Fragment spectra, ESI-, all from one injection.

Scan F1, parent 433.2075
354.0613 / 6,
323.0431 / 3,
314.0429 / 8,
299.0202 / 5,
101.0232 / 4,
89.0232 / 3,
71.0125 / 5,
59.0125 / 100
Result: The ion is C20H33O10-. Collision energy 27.5.

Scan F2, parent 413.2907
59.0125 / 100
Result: C23H41O6-; most likely C23H42O6 as [M-H]-. No structure assigned. Collision energy 27.5.

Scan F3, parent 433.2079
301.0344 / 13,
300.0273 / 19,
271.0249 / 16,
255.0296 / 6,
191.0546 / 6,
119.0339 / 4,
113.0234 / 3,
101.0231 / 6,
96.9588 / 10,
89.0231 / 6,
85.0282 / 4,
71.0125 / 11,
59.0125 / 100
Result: Ion formula probably C20H33O10-. The call may need more than this one scan. Collision energy 27.5.

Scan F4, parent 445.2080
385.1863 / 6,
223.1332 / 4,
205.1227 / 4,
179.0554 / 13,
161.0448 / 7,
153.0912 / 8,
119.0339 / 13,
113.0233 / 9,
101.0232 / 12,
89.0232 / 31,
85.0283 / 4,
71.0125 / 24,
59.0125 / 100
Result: Ion formula probably C21H33O10-. The call may need more than this one scan. Collision energy 27.5.

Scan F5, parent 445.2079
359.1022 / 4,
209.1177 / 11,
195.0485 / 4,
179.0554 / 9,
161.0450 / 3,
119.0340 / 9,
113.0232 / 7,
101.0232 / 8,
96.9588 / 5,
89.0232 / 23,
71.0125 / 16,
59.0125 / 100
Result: Ion formula probably C21H33O10-. The call may need more than this one scan. Collision energy 27.5.

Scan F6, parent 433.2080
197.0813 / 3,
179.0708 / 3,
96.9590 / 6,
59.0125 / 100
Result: The ion is C20H33O10-. Collision energy 27.5.

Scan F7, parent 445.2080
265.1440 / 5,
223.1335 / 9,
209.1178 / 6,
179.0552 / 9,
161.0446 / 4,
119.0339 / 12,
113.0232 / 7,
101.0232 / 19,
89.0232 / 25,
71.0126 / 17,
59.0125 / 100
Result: Ion formula probably C21H33O10-. The call may need more than this one scan. Collision energy 27.5.

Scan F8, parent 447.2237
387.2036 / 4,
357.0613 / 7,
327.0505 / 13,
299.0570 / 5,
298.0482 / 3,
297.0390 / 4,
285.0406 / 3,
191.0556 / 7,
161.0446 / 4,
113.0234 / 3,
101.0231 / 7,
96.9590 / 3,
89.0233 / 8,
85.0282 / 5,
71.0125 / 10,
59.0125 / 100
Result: Ion formula probably C21H35O10-. The call may need more than this one scan. Collision energy 27.5.

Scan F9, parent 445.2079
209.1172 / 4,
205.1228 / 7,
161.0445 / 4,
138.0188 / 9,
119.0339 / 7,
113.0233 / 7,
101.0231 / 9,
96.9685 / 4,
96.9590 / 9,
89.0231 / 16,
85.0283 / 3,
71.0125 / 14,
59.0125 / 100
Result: Ion formula probably C21H33O10-. The call may need more than this one scan. Collision energy 27.5.

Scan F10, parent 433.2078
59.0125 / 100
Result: The ion is C20H33O10-. Collision energy 27.5.

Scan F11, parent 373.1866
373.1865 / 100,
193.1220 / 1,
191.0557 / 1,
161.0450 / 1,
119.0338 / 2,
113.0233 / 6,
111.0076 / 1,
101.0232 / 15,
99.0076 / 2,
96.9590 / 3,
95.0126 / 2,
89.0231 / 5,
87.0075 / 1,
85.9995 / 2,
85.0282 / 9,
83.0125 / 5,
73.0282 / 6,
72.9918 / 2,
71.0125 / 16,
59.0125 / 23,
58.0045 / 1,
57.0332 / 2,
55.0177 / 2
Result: Ion formula probably C18H29O8-. The call may need more than this one scan. Collision energy 27.5.

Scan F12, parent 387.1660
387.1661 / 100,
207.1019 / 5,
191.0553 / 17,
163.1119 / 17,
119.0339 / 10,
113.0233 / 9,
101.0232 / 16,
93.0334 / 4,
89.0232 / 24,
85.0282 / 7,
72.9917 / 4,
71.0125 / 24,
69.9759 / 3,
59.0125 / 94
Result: Ion formula probably C18H27O9-. The call may need more than this one scan. Collision energy 27.5.

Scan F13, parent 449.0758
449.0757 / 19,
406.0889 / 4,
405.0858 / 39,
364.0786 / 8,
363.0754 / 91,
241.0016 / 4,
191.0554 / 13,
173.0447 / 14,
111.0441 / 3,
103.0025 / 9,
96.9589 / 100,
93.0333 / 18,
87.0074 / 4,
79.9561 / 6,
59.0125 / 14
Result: Mass differences fit CO2 to 405.0858, C3H2O3 to 363.0754. Collision energy 27.5.

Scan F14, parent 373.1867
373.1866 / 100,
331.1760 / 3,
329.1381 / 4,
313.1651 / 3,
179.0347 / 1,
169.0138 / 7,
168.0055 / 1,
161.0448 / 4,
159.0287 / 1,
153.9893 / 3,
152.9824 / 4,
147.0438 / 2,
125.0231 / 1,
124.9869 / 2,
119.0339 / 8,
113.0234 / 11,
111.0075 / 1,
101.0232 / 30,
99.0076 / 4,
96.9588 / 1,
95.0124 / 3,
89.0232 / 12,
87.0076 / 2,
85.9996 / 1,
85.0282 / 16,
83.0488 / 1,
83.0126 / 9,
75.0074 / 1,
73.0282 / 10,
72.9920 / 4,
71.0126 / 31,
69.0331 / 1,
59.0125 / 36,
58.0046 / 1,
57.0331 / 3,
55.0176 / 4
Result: Ion formula probably C18H29O8-. The call may need more than this one scan. Collision energy 27.5.

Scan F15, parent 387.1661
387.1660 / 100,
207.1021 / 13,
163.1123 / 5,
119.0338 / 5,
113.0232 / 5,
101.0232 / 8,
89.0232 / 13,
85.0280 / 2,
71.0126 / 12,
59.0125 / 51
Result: Ion formula probably C18H27O9-. The call may need more than this one scan. Collision energy 27.5.

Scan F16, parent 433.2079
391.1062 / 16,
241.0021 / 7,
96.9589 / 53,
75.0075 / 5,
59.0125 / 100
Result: The ion is C20H33O10-. Collision energy 27.5.

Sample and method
Species named by the depositors: Oenanthe javanica
MS platform: Q Exactive
Study: Reference metabolome of Oenanthe javanica, several tissues, redundant spectra removed
